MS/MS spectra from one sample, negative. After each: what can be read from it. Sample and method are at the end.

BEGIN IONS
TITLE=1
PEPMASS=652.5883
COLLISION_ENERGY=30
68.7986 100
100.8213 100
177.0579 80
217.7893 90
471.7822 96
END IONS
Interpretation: Composition C40H78NO5-; not identified further. This ion alone may not settle the call. Some main peaks are unassigned, so the spectrum may be mixed. Retention 1073 s.

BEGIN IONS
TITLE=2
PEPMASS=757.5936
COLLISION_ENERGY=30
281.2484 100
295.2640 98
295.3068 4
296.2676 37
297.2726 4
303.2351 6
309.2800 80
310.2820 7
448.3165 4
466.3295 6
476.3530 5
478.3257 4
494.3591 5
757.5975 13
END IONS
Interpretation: [M-H]- of PE O-38:2, C43H84NO7P. The selected precursor is its M+1 isotope peak. Retention 1077 s.

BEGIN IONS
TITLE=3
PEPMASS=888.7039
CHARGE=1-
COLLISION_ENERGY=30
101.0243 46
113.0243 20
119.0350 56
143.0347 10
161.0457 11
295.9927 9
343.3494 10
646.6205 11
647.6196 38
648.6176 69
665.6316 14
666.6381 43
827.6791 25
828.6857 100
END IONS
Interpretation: Losses from the precursor: C2H4O2 to 828.6857. Best ion formula, uncertain: C50H96NO11-. The selected precursor is its M+2 isotope peak. Retention 1074 s.

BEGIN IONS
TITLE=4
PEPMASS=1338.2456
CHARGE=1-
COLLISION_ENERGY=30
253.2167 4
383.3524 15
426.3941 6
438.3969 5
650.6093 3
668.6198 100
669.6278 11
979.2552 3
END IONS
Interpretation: Best ion formula, uncertain: C82H165N2O10-. Some main peaks are unassigned, so the spectrum may be mixed. Retention 1073 s.

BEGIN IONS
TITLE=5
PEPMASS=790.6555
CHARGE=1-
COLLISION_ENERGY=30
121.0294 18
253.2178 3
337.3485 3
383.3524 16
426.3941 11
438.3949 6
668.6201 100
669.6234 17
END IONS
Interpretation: Best ion formula, uncertain: C48H88NO7-. Retention 1072 s.

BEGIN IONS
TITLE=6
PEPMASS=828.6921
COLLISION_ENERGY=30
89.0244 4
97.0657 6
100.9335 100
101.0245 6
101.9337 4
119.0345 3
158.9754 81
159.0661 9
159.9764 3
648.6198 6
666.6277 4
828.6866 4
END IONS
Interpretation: Fragments: 159.0661 C7H11O4-, 101.0245 C4H5O3-. Best ion formula, uncertain: C48H94NO9-. Some main peaks are unassigned, so the spectrum may be mixed. The spectrum may be mixed. Retention 1074 s.

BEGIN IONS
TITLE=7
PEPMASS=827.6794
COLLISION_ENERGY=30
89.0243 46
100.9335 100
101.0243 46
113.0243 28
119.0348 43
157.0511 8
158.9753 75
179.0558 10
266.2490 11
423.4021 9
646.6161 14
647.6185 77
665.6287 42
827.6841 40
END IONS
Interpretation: Losses from the precursor: C6H10O5 to 665.6287, C6H12O6 to 647.6185. Best ion formula, uncertain: C48H92NO9-. The selected precursor is its M+1 isotope peak. Retention 1074 s.

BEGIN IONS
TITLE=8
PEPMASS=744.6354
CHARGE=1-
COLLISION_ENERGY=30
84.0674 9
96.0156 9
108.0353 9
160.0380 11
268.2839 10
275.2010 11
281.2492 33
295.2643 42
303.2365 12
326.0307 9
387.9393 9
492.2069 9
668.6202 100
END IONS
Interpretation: Tentative formulas, best first: C43H86NO8- (60% of fragment height). If right, neutral C41H83NO6, [M+CH3COO]-. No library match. Retention 1074 s.

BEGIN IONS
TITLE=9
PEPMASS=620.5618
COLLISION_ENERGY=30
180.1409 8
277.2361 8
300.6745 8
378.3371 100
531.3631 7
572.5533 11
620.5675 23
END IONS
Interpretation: Best ion formula, uncertain: C39H74NO4-. This scan alone may not settle the call. Retention 1077 s.

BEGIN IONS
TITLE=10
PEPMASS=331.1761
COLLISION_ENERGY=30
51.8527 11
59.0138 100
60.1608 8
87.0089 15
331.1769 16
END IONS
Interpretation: Composition C16H27O7-; not identified further. This scan alone may not settle the call. The spectrum may be mixed. Retention 1074 s.

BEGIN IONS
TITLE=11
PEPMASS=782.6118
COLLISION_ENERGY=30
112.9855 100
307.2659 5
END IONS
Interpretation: Tentatively the lipid Cer 41:0;O4 (C41H83NO5, [M+CF3COO]-). This ion alone may not settle the call. Retention 1072 s.

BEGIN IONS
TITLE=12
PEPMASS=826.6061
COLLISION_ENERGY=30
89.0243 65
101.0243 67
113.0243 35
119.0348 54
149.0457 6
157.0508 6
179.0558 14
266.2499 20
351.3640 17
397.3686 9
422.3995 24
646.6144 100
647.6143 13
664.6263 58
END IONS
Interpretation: Formula: undetermined. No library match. The spectrum may be mixed. Retention 1076 s.

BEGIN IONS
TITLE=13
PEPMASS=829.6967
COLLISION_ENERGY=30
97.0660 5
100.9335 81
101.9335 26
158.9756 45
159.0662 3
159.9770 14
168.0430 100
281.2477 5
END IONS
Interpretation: Best ion formula, uncertain: C48H94NO9-. The selected precursor is its M+1 isotope peak. The spectrum may be mixed. Retention 1076 s.

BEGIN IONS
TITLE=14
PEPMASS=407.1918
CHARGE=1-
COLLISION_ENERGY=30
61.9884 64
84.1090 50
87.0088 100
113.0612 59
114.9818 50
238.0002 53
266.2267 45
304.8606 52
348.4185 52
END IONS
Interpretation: Best ion formula, uncertain: C18H31O10-. Some main peaks are unassigned, so the spectrum may be mixed. Retention 1075 s.

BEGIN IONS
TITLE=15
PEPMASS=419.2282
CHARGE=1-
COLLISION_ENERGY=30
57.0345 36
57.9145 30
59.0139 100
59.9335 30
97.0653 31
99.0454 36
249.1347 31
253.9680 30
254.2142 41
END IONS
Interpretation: Best ion formula, uncertain: C20H35O9-. This scan alone may not settle the call. The spectrum may be mixed. Retention 1075 s.

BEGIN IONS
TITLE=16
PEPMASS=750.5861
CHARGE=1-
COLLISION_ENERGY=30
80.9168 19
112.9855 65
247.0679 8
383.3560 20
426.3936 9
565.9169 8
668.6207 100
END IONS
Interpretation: Best ion formula, uncertain: C42H81NNaO8-. This ion alone may not settle the call. Some main peaks are unassigned, so the spectrum may be mixed. Retention 1072 s.

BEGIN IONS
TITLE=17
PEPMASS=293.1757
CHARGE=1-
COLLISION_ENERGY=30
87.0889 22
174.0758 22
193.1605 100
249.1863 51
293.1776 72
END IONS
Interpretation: Losses from the precursor: CO2 to 249.1863. Ion C17H25O4-, likely [M-H]- of C17H26O4; structure open. Retention 1076 s.
Structure candidates for C17H26O4 [M-H]-, most likely first: CC(C(=O)O)C(=O)OC1(C(C)C)C2CC3CC(C2)CC1C3 9%; CC(C(=O)O)C(=O)OC1(C(C)C)CC2CC1C1CCCC21 5%; something else 86%

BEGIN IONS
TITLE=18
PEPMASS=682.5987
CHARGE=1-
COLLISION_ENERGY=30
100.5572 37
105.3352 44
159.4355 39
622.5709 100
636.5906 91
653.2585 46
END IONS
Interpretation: Best ion formula, uncertain: C41H80NO6-. Some main peaks are unassigned, so the spectrum may be mixed. Retention 1072 s.

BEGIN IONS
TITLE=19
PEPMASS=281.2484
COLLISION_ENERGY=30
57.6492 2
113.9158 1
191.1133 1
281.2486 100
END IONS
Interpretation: Best ion formula, uncertain: C18H33O2-. This scan alone may not settle the call. Retention 1075 s.

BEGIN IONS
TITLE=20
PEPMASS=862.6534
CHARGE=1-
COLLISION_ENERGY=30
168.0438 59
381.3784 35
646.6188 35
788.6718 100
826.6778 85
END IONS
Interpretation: Composition C47H93NO10P-; not identified further. This scan alone may not settle the call. Retention 1076 s.

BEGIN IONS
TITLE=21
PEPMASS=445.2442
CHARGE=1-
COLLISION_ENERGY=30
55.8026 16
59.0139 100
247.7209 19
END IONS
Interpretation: Best ion formula, uncertain: C22H37O9-. This scan alone may not settle the call. The spectrum may be mixed. Retention 1074 s.

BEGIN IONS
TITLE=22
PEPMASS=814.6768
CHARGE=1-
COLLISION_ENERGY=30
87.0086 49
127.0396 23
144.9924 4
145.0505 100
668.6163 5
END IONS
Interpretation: Formula: undetermined. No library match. Retention 1073 s.

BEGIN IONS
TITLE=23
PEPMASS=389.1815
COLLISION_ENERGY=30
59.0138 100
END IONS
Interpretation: Best ion formula, uncertain: C18H29O9-. The spectrum may be mixed. Retention 1074 s.

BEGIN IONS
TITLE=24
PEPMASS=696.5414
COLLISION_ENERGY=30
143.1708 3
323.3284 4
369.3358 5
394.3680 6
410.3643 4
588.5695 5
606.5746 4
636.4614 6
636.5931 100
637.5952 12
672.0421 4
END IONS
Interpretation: Reads as inorganic or metal-containing ion. The spectrum may be mixed. Retention 1075 s.

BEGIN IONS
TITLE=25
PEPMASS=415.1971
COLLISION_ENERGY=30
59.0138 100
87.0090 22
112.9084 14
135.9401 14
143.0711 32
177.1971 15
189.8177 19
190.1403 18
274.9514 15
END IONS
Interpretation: Composition C20H31O9-; not identified further. This scan alone may not settle the call. The spectrum may be mixed. Retention 1077 s.

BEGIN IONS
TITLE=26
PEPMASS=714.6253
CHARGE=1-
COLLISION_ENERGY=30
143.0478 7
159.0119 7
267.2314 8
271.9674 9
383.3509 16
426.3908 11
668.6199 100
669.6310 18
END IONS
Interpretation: Losses from the precursor: CH2O2 to 668.6199. Composition C42H84NO7-; not identified further. This scan alone may not settle the call. Retention 1073 s.

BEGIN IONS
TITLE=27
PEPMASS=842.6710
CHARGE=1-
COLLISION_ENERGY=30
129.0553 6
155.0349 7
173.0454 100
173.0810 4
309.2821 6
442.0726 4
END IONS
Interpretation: Formula: undetermined. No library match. Retention 1074 s.

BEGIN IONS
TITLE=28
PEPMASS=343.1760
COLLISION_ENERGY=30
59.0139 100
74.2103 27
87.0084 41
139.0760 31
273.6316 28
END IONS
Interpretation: Main product ions: 87.0084 C3H3O3-, 59.0139 C2H3O2-. Composition C17H27O7-; not identified further. The spectrum may be mixed. Retention 1076 s.

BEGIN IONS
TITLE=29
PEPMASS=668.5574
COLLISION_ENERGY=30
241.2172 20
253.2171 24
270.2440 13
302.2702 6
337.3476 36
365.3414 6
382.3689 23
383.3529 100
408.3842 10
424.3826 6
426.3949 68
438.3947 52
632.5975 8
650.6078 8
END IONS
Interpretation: Tentative formulas, best first: C38H74N3O6- (81% of fragment height). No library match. The spectrum may be mixed. Retention 1076 s.

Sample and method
Organism: Caenorhabditis elegans
Mass spectrometer: Thermo Orbitrap ID-X Tribrid
Material: whole worms (day 1 adults)
Time: day 1 adult
Genotype: wild type
Medium: NGM plates with OP50, 51 mM NaCl
Method: negative mode lipidomics, C18
Sample: sample source: C.Elegans tissue
Project: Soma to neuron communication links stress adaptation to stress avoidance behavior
